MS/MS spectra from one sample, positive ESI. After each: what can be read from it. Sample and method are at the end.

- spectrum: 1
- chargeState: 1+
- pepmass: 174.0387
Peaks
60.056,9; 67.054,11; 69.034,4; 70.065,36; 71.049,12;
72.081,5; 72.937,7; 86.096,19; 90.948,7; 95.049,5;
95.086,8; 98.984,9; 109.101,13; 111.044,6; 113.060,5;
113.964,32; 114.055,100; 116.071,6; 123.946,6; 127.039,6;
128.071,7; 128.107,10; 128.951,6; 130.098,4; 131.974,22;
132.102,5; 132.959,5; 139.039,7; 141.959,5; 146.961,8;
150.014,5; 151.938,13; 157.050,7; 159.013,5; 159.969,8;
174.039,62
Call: Best ion formula, uncertain: C5H5N5NaO+. This ion alone may not settle the call. Some main peaks are unassigned, so the spectrum may be mixed. Retention 0.3 min.

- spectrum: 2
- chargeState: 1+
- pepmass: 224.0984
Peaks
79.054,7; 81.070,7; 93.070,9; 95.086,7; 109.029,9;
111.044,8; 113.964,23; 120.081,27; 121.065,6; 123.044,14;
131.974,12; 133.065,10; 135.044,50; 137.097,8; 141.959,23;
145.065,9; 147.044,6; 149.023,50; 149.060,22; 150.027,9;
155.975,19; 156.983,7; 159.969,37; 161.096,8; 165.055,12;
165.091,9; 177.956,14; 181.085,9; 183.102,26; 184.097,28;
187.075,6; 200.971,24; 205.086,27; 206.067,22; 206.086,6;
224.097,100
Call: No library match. No formula scored well. Retention 0.6 min.

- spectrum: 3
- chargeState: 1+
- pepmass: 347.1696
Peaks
67.054,4; 79.054,3; 81.034,2; 81.070,9 <C6H9+>; 93.070,4 <C7H9+>;
95.049,3; 95.086,3; 109.101,4 <C8H13+>; 119.086,2; 121.101,30 <C9H13+>;
123.044,3; 123.117,5 <C9H15+>; 125.060,2; 139.112,4; 141.054,2;
147.117,2; 149.096,17 <C10H13O+ (C6H14O7 lost)>; 167.107,37 <C10H15O2+ (C6H12O6 lost)>; 168.110,2; 185.117,100 <C10H17O3+ (C6H10O5 lost)>;
186.121,7; 189.165,3; 282.989,3; 306.007,3; 329.211,5
Call: Best ion formula, uncertain: C16H27O8+. Estimated probability 0.60. Retention 2.5 min.
Possible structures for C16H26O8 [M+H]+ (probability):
nepetaside, CC1COC(=O)C2C(C)C(OC3OC(CO)C(O)C(O)C3O)CC12: 0.09
CC1CCC2C(COC3OC(CO)C(O)C(O)C3O)COC(=O)C12: 0.03
none of these: 0.88

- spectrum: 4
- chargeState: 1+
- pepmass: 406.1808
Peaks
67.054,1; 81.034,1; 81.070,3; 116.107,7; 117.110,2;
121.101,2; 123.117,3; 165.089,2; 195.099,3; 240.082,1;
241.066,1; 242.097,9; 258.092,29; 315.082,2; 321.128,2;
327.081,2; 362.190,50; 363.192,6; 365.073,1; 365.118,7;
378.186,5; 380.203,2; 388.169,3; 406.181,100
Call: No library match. Formula candidates: C28H24NO2+ 0.84. Top candidate: [M+H]+ of C28H23NO2. Under C28H24NO2+: fragments: 388.169 C28H22NO+, 378.186 C27H24NO+, 362.190 C27H24N+, 321.128 C24H17O+, 258.092 C18H12NO+, 242.097 C18H12N+, 121.101 C9H13+, 81.070 C6H9+. Neutral losses: CO2 to 362.190. Retention 2.7 min.

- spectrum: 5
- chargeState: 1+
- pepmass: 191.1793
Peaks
55.055,7 <C4H7+ (C10H16 lost)>; 69.070,18 <C5H9+ (C9H14 lost)>; 79.054,6 <C6H7+ (C8H16 lost)>; 81.070,23 <C6H9+ (C8H14 lost)>; 83.086,11 <C6H11+ (C8H12 lost)>;
91.054,6 <C7H7+ (C7H16 lost)>; 93.070,26 <C7H9+ (C7H14 lost)>; 95.086,46 <C7H11+ (C7H12 lost)>; 97.101,12 <C7H13+ (C7H10 lost)>; 105.070,9 <C8H9+ (C6H14 lost)>;
107.086,41 <C8H11+ (C6H12 lost)>; 109.101,39 <C8H13+ (C6H10 lost)>; 116.966,7; 119.086,31 <C9H11+ (C5H12 lost)>; 121.065,10;
121.101,53 <C9H13+ (C5H10 lost)>; 131.086,26; 133.101,6 <C10H13+ (C4H10 lost)>; 135.081,6; 135.117,78 <C10H15+ (C4H8 lost)>;
137.036,10; 139.982,17; 145.065,5; 145.101,34; 146.060,11;
149.096,19; 149.132,17 <C11H17+ (C3H6 lost)>; 151.039,6; 163.039,5; 163.075,16;
163.112,8; 167.977,35; 173.096,14; 173.132,6; 174.055,100;
191.179,94 <precursor>
Call: Composition C14H23+; not identified further. Estimated probability 0.97. Retention 3.5 min.

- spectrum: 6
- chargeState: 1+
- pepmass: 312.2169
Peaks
67.054,12 <C5H7+>; 69.070,12 <C5H9+>; 71.049,7 <C4H7O+>; 81.070,19 <C6H9+>; 83.049,8 <C5H7O+>;
85.065,7 <C5H9O+>; 91.054,12 <C7H7+>; 93.070,12 <C7H9+>; 95.086,18 <C7H11+>; 107.086,9 <C8H11+>;
109.065,9 <C7H9O+>; 109.101,17 <C8H13+>; 119.086,10 <C9H11+ (C8H19NO4 lost)>; 121.101,13 <C9H13+ (C8H17NO4 lost)>; 131.086,9 <C10H11+ (C7H19NO4 lost)>;
133.101,27 <C10H13+ (C7H17NO4 lost)>; 145.101,10 <C11H13+ (C6H17NO4 lost)>; 147.117,9 <C11H15+ (C6H15NO4 lost)>; 151.073,46; 161.096,11 <C11H13O+ (C6H17NO3 lost)>;
203.144,15 <C14H19O+ (C3H11NO3 lost)>; 221.154,16 <C14H21O2+ (C3H9NO2 lost)>; 224.129,13 <C12H18NO3+ (C5H12O lost)>; 231.138,34 <C15H19O2+ (C2H11NO2 lost)>; 249.149,66 <C15H21O3+ (C2H9NO lost)>;
256.084,10; 266.176,12 <C15H24NO3+ (C2H6O lost)>; 267.159,36 <C15H23O4+ (C2H7N lost)>; 270.134,100; 271.138,13;
275.201,16; 276.203,8; 293.212,24; 294.175,8; 294.214,12;
312.219,12 <precursor>
Call: Best ion formula, uncertain: C17H30NO4+. Estimated probability 0.61. Retention 3.7 min.

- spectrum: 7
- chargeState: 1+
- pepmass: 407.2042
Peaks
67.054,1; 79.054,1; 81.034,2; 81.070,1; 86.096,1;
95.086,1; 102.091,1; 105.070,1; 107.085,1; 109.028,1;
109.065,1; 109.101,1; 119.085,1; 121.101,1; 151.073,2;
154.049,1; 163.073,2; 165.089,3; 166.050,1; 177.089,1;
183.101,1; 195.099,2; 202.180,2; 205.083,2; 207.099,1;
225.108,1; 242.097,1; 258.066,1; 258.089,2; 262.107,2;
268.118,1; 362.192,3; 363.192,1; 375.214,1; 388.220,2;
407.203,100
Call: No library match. No formula scored well. Small ions: 121.101 C9H13+, 119.085 C9H11+, 109.101 C8H13+, 109.065 C7H9O+, 109.028 C6H5O2+, 107.085 C8H11+, 105.070 C8H9+, 102.091 C5H12NO+, 95.086 C7H11+, 86.096 C5H12N+, 81.070 C6H9+, 81.034 C5H5O+, 79.054 C6H7+, 67.054 C5H7+. Often a marker: 86.096 (leucine or isoleucine immonium); isomers are possible. Retention 3.7 min.

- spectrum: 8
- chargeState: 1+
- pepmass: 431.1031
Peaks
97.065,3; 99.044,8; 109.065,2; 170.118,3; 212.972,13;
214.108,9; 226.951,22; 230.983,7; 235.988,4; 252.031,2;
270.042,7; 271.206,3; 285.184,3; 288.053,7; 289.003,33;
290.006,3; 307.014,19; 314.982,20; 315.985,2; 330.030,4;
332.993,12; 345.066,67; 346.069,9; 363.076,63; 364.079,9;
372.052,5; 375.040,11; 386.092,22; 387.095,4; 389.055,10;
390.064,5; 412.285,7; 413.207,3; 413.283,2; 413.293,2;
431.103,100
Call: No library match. No formula scored well. Neutral losses: C3H6 to 389.055, C4H8 to 375.040. Small ions: 99.044 C5H7O2+. Retention 4.4 min.

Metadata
Organism: Alternaria
Mass spectrometer: Q Exactive
Extract: ethyl acetate
Method: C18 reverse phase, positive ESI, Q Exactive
Material: fungal culture extract
Time: 3 weeks
Data set: Chemical and Genetic Fungal Diversity
Repository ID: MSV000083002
